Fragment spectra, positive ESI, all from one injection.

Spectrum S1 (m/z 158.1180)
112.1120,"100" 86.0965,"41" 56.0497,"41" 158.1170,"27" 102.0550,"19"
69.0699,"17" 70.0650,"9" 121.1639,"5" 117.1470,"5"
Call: C8H16NO2+; most likely C8H15NO2 as [M+H]+. No structure assigned. (p = 0.86). Observed at 9.0 min.
Possible structures for C8H15NO2 [M+H]+ (probability): 2-(ethenylamino)-4-methylpentanoic acid, C=CNC(CC(C)C)C(=O)O: 13%; 2-methyl-4-(2-methylpropyl)-1,3-oxazolidin-5-one, CC(C)CC1NC(C)OC1=O: 4%; other: 83%
Annotated peaks: 56.0497 C3H6N+ loss of C5H10O2; 69.0699 C5H9+ loss of C3H7NO2; 70.0650 C4H8N+ loss of C4H8O2; 86.0965 C5H12N+ loss of C3H4O2; 102.0550 C4H8NO2+ loss of C4H8; 112.1120 C7H14N+ loss of CH2O2; 158.1170 C8H16NO2+ precursor

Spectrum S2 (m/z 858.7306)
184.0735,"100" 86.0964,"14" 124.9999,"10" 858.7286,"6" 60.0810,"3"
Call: A weak lead: PC O-42:2, C50H98NO7P, [M+H]+. What was isolated is the M+2 isotope of that ion. (p = 0.65). Observed at 9.1 min.

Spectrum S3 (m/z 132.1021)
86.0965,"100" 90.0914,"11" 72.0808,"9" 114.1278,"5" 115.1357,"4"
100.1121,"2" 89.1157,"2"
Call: Mass differences fit C2H2O to 90.0914, CH2O2 to 86.0965. Fragments with one fitting formula: 72.0808 C4H10N+. Observed at 9.1 min.

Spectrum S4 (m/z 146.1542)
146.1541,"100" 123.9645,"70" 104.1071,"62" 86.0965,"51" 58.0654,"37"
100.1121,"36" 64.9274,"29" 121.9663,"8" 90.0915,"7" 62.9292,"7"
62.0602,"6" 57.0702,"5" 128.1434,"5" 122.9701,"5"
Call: Mass differences fit C3H6 to 104.1071, C2H6O to 100.1121, C4H8 to 90.0915. Fragments with one fitting formula: 90.0915 C4H12NO+, 62.0602 C2H8NO+, 58.0654 C3H8N+, 57.0702 C4H9+. Observed at 9.0 min.

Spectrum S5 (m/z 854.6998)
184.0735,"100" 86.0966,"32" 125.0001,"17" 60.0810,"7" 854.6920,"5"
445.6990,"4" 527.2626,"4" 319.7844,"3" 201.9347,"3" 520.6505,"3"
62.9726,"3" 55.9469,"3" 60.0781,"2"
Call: Fragments with one fitting formula: 86.0966 C5H12N+, 60.0810 C3H10N+. Observed at 9.0 min.

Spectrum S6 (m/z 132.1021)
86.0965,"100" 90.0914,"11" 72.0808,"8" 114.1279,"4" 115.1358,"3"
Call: Mass differences fit C2H2O to 90.0914, CH2O2 to 86.0965. Fragments with one fitting formula: 72.0808 C4H10N+. Observed at 9.0 min.

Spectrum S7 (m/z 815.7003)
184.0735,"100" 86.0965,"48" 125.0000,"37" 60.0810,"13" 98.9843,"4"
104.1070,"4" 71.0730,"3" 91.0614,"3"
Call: Tentative composition C47H94N2O6P+. What was isolated is the M+2 isotope of that ion. Observed at 9.0 min.

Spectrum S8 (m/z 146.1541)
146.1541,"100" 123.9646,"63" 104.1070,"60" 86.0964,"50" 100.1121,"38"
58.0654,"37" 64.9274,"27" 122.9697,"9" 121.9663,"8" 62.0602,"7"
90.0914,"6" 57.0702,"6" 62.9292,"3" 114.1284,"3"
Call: Mass differences fit C3H6 to 104.1070, C2H6O to 100.1121. Fragments with one fitting formula: 62.0602 C2H8NO+, 58.0654 C3H8N+, 57.0702 C4H9+. Observed at 9.1 min.

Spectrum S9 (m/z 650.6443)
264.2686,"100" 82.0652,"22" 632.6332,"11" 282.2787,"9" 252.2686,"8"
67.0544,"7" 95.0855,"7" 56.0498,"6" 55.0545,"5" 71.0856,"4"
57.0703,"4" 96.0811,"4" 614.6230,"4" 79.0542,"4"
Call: Mass differences fit H2O to 632.6332. Fragments with one fitting formula: 82.0652 C5H8N+, 67.0544 C5H7+, 56.0498 C3H6N+. Observed at 9.0 min.

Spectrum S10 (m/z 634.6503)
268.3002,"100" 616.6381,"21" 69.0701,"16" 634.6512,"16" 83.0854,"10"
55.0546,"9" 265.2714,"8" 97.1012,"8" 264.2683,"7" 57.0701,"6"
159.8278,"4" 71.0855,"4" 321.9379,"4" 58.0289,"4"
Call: Mass differences fit H2O to 616.6381. Fragments with one fitting formula: 69.0701 C5H9+, 57.0701 C4H9+, 55.0546 C4H7+. Observed at 9.0 min.

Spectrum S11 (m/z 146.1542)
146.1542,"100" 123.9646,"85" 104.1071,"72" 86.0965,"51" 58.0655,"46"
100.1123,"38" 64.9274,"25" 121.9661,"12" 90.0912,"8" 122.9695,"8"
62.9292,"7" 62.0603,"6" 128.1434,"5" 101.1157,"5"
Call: Mass differences fit C3H6 to 104.1071, C2H6O to 100.1123. Fragments with one fitting formula: 62.0603 C2H8NO+, 58.0655 C3H8N+. Observed at 9.1 min.

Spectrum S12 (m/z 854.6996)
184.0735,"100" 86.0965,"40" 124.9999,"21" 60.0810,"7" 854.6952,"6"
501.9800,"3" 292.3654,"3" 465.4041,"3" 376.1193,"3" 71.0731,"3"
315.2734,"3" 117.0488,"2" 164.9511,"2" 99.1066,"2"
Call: Fragments with one fitting formula: 86.0965 C5H12N+, 60.0810 C3H10N+. Observed at 9.1 min.

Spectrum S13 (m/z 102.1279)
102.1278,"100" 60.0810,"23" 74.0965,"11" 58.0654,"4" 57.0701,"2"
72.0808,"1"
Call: Mass differences fit C2H4 to 74.0965, C3H6 to 60.0810. Fragments with one fitting formula: 74.0965 C4H12N+, 72.0808 C4H10N+, 60.0810 C3H10N+, 58.0654 C3H8N+, 57.0701 C4H9+. Observed at 9.2 min.

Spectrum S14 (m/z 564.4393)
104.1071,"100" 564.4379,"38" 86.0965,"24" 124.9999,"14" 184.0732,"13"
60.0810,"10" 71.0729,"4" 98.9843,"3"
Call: Fragments with one fitting formula: 86.0965 C5H12N+, 60.0810 C3H10N+. Observed at 9.1 min.

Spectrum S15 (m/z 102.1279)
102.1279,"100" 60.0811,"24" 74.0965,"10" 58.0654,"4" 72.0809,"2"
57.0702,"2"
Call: Mass differences fit C2H4 to 74.0965, C3H6 to 60.0811. Fragments with one fitting formula: 74.0965 C4H12N+, 72.0809 C4H10N+, 60.0811 C3H10N+, 58.0654 C3H8N+, 57.0702 C4H9+. Observed at 9.0 min.

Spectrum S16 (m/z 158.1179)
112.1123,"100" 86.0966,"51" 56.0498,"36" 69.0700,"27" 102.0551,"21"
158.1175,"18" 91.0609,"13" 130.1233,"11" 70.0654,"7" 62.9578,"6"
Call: Mass differences fit CO to 130.1233, CH2O2 to 112.1123, C4H8 to 102.0551. Fragments with one fitting formula: 130.1233 C7H16NO+, 86.0966 C5H12N+, 70.0654 C4H8N+, 69.0700 C5H9+, 56.0498 C3H6N+. Commonly read as 86.0966 (leucine or isoleucine immonium), though other structures fit. Observed at 9.1 min.

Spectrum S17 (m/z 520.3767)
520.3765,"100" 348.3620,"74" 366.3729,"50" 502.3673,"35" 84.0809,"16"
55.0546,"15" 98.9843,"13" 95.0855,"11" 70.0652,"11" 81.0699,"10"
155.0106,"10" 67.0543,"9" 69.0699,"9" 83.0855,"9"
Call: Fragments with one fitting formula: 84.0809 C5H10N+, 70.0652 C4H8N+, 69.0699 C5H9+, 67.0543 C5H7+, 55.0546 C4H7+. Commonly read as 84.0809 (lysine or pipecolate immonium), though other structures fit. Observed at 9.1 min.

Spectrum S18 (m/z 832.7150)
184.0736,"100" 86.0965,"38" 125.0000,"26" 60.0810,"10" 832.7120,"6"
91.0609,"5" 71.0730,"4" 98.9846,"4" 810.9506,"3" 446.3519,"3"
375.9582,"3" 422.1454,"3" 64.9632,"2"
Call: A weak lead: PC O-40:1, C48H96NO7P, [M+H]+. What was isolated is the M+2 isotope of that ion. (p = 0.51). Observed at 9.2 min.

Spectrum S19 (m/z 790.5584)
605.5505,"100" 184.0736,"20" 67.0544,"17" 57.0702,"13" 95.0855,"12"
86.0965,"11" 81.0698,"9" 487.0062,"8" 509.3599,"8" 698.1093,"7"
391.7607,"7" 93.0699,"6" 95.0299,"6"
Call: Tentative composition C42H79NO10P+. What was isolated is the M+2 isotope of that ion. Observed at 9.2 min.

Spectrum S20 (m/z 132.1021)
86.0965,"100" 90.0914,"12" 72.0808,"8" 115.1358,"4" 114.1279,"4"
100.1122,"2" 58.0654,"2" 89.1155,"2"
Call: Mass differences fit C2H2O to 90.0914, CH2O2 to 86.0965. Fragments with one fitting formula: 72.0808 C4H10N+. Observed at 9.2 min.

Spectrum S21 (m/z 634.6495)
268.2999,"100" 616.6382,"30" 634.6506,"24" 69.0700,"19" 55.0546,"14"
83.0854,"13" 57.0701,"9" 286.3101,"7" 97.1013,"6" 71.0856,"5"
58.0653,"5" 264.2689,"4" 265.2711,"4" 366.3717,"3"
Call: Mass differences fit H2O to 616.6382. Fragments with one fitting formula: 69.0700 C5H9+, 57.0701 C4H9+, 55.0546 C4H7+. Observed at 9.1 min.

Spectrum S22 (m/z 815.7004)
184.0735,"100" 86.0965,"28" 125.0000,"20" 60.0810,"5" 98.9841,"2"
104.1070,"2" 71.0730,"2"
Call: Tentative composition C47H94N2O6P+. What was isolated is the M+2 isotope of that ion. Observed at 9.1 min.

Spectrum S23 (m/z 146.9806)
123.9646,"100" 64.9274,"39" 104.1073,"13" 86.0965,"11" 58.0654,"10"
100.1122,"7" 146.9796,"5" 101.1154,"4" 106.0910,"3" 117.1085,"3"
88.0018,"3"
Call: Unknown. Observed at 9.1 min.

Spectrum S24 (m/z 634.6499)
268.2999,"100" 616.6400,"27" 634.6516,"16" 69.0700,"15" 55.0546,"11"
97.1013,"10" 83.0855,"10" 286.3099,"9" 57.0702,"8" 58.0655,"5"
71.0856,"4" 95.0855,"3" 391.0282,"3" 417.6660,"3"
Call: Mass differences fit H2O to 616.6400. Fragments with one fitting formula: 97.1013 C7H13+, 69.0700 C5H9+, 58.0655 C3H8N+, 57.0702 C4H9+, 55.0546 C4H7+. Observed at 9.2 min.

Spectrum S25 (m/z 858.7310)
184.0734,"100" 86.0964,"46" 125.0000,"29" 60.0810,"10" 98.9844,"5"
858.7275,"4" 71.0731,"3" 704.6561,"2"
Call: Tentative composition C50H99NO7P+. What was isolated is the M+2 isotope of that ion. Observed at 9.2 min.

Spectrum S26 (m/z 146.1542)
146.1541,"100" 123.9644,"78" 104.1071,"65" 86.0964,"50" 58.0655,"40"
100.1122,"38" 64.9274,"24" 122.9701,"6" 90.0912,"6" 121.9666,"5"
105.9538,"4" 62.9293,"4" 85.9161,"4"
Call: Mass differences fit C3H6 to 104.1071, C2H6O to 100.1122. Fragments with one fitting formula: 58.0655 C3H8N+. Observed at 9.2 min.

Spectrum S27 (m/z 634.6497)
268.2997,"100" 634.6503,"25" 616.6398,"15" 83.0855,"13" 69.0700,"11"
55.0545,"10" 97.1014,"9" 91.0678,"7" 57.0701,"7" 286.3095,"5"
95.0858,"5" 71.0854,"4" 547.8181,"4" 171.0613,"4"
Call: Mass differences fit H2O to 616.6398. Fragments with one fitting formula: 97.1014 C7H13+, 69.0700 C5H9+, 57.0701 C4H9+, 55.0545 C4H7+. Observed at 9.1 min.

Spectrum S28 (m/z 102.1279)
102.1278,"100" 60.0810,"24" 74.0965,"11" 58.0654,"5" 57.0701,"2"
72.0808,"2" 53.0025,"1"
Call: Mass differences fit C2H4 to 74.0965, C3H6 to 60.0810. Fragments with one fitting formula: 74.0965 C4H12N+, 72.0808 C4H10N+, 60.0810 C3H10N+, 58.0654 C3H8N+, 57.0701 C4H9+. Observed at 9.1 min.

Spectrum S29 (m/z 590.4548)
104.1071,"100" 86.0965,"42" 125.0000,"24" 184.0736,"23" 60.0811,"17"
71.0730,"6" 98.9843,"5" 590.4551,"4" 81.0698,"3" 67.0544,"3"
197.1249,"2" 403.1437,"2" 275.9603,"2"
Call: Fragments with one fitting formula: 86.0965 C5H12N+, 60.0811 C3H10N+. Observed at 9.2 min.

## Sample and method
Species: Homo sapiens
Acquired on: Q Exactive
Sample: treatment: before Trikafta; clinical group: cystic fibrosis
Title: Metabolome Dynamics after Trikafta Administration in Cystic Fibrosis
